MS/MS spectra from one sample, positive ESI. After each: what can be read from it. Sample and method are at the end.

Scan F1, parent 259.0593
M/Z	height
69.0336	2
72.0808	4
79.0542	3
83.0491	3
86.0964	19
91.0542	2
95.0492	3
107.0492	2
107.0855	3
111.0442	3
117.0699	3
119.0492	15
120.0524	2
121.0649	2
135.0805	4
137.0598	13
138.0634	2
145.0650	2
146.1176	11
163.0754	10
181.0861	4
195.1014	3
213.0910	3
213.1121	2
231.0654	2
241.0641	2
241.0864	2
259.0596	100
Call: Mass differences fit CO to 231.0654. By mass alone: 135.0805 C9H11O+, 117.0699 C9H9+, 72.0808 C4H10N+. No formula scored well. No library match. Observed at 199 s.

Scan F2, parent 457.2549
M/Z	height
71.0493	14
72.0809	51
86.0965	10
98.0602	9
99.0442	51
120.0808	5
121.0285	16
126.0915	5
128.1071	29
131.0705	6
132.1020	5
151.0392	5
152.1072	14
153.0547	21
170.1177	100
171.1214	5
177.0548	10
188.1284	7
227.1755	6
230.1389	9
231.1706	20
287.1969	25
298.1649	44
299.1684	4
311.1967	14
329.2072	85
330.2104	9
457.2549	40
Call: Mass differences fit C6H10O4 to 311.1967. By mass alone: 170.1177 C9H16NO2+, 99.0442 C5H7O2+, 72.0809 C4H10N+. Candidate ion formulas, none certain: C22H37N2O8+, score 0.66. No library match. Observed at 205 s.

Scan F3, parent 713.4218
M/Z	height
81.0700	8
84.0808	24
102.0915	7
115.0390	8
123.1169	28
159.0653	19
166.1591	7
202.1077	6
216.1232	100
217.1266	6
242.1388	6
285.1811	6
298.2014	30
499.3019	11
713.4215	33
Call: Fragment formulas: 298.2014 C16H28NO4+, 216.1232 C10H18NO4+, 123.1169 C9H15+. Tentative composition C36H61N2O12+. Observed at 205 s.

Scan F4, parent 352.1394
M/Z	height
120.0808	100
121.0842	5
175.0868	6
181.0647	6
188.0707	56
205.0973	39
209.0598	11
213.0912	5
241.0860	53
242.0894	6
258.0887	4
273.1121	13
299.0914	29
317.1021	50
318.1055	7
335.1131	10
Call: Mass differences fit H2O + NH3 to 317.1021. Tentative composition C17H22NO7+. Observed at 195 s.

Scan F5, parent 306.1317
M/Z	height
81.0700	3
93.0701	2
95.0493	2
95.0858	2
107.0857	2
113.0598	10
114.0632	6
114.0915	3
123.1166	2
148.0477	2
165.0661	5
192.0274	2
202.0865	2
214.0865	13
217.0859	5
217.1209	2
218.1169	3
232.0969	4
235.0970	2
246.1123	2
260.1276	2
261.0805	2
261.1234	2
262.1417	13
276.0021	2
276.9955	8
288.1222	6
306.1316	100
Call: Mass differences fit H2O to 288.1222, CO2 to 262.1417. Main product ions: 262.1417 C13H21NNaO3+, 232.0969 C13H14NO3+, 217.0859 C13H13O3+, 214.0865 C13H12NO2+, 114.0915 C6H12NO+, 113.0598 C6H9O2+. Likely formula C14H21NO5 ([M+Na]+, ion C14H21NNaO5+). Observed at 208 s.

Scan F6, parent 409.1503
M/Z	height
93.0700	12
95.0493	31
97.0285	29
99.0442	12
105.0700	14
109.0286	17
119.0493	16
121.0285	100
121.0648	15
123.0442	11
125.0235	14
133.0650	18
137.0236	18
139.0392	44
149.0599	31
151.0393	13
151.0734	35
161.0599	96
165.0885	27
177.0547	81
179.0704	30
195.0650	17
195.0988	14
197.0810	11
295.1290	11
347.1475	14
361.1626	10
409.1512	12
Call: Likely formula C20H24O9 ([M+H]+, ion C20H25O9+). Observed at 205 s.

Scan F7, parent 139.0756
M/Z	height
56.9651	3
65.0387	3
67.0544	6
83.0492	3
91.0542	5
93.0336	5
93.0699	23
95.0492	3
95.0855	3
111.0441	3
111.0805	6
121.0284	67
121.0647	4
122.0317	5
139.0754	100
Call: Mass differences fit CH2O2 to 93.0699. Fragment formulas: 111.0805 C7H11O+, 93.0699 C7H9+. The ion is C8H11O2+. May be an in-source fragment. Observed at 195 s.

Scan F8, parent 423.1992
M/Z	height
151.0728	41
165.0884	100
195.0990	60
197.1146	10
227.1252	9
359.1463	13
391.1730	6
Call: No formula scored well. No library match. Observed at 210 s.

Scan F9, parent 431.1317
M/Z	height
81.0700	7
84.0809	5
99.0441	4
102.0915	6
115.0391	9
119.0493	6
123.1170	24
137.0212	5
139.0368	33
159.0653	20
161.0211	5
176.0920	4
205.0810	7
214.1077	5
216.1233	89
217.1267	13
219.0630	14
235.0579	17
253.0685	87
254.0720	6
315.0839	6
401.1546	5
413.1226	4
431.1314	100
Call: Likely formula C20H24O9 ([M+Na]+, ion C20H24NaO9+). Another ion of the same compound would help confirm this. Observed at 206 s.

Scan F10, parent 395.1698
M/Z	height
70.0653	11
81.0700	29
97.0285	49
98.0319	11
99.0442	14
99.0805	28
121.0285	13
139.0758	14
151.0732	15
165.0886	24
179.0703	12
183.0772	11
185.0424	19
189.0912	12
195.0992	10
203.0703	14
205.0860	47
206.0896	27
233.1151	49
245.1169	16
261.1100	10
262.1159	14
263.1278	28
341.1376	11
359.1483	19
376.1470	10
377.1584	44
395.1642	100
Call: Mass differences fit H2O to 377.1584, 2 H2O to 359.1483, 3 H2O to 341.1376, C5H8O4 to 263.1278. By mass alone: 99.0805 C6H11O+, 97.0285 C5H5O2+, 81.0700 C6H9+. No formula scored well. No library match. Observed at 209 s.

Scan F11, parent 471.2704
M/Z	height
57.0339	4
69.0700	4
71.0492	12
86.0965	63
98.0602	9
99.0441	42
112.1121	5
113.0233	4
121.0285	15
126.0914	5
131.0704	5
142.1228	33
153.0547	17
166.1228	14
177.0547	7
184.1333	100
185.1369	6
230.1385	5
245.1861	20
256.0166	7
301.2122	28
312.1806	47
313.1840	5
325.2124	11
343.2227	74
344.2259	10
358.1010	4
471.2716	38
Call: Mass differences fit C6H10O4 to 325.2124. Candidate ion formulas, none certain: C23H39N2O8+, score 0.66. If C23H39N2O8+: main product ions: 343.2227 C17H31N2O5+, 184.1333 C10H18NO2+, 86.0965 C5H12N+. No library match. Observed at 212 s.

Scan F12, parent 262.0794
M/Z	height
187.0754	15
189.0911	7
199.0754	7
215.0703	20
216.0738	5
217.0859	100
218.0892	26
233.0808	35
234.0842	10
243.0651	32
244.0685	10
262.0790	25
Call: Likely formula C14H12O5 ([M+H]+, ion C14H13O5+). What was isolated is the M+1 isotope of that ion. Observed at 209 s.

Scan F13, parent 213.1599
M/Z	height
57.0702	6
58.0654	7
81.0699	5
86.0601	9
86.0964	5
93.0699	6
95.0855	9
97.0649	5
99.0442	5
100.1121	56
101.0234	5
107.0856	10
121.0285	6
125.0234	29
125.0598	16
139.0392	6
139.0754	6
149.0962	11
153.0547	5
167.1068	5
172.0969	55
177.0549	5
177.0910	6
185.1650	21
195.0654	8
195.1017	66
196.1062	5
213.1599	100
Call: Mass differences fit CO to 185.1650. Main product ions: 185.1650 C10H21N2O+, 125.0598 C7H9O2+, 100.1121 C6H14N+. Likely formula C11H20N2O2 ([M+H]+, ion C11H21N2O2+). Observed at 196 s.

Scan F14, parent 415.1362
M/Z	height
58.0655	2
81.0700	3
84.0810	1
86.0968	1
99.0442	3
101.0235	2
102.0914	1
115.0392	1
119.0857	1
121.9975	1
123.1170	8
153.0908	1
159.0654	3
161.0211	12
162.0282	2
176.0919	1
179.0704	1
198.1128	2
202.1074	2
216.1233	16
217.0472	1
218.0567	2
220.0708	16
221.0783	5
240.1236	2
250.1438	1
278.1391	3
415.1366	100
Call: Likely formula C20H24O8 ([M+Na]+, ion C20H24NaO8+). A better scan would help confirm this. Observed at 205 s.

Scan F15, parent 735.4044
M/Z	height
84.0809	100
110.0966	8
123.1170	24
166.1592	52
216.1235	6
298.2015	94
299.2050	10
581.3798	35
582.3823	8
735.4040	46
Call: By mass alone: 166.1592 C11H20N+, 123.1170 C9H15+, 84.0809 C5H10N+. No formula scored well. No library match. Observed at 206 s.

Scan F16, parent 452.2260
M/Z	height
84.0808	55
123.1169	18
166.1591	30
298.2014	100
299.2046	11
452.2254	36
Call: [M+Na]+ of C21H35NO8; best candidate, uncertain: COC(=O)CCC(=O)OCCN1C(C)(C)CC(OC(=O)CCC(=O)OC)CC1(C)C. Observed at 201 s.
Structure candidates for C21H35NO8 [M+Na]+, most likely first: COC(=O)CCC(=O)OCCN1C(C)(C)CC(OC(=O)CCC(=O)OC)CC1(C)C, p=0.52 | something else, p=0.48

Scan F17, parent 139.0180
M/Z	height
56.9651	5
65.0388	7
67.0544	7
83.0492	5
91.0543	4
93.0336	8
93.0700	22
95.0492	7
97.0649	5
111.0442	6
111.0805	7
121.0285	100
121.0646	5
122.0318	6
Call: By mass alone: 65.0388 C5H5+. No formula scored well. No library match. Observed at 201 s.

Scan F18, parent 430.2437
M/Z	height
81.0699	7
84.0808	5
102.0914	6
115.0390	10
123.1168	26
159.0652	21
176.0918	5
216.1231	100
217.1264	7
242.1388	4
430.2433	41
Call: Main product ions: 216.1231 C10H18NO4+, 159.0652 C7H11O4+, 123.1168 C9H15+, 115.0390 C5H7O3+, 102.0914 C5H12NO+, 81.0699 C6H9+. [M+H]+ of C21H35NO8, probably COC(=O)CCC(=O)OCCN1C(C)(C)CC(OC(=O)CCC(=O)OC)CC1(C)C. Observed at 197 s.
Structure candidates for C21H35NO8 [M+H]+, most likely first: COC(=O)CCC(=O)OCCN1C(C)(C)CC(OC(=O)CCC(=O)OC)CC1(C)C, p=0.78 | something else, p=0.22

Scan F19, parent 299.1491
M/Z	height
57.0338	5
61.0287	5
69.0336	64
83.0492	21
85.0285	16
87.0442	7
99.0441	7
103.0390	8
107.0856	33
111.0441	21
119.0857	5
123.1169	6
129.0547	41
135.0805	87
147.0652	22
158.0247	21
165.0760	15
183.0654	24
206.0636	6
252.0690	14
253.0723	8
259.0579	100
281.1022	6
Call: Likely formula C15H22O6 ([M+H]+, ion C15H23O6+). A better scan would help confirm this. Observed at 200 s.
Structure candidates for C15H22O6 [M+H]+, most likely first: Cc1ccc(C2OC(CO)C(O)C(C(O)CO)O2)cc1C, p=0.14 | Cc1ccc(C2OCC(O)C(C(O)C(O)CO)O2)cc1C, p=0.03 | something else, p=0.83

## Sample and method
Organism: Alternaria
Mass spectrometer: Q Exactive
This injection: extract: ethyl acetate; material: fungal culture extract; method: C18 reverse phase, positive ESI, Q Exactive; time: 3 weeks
Title: Chemical and Genetic Fungal Diversity
Accession: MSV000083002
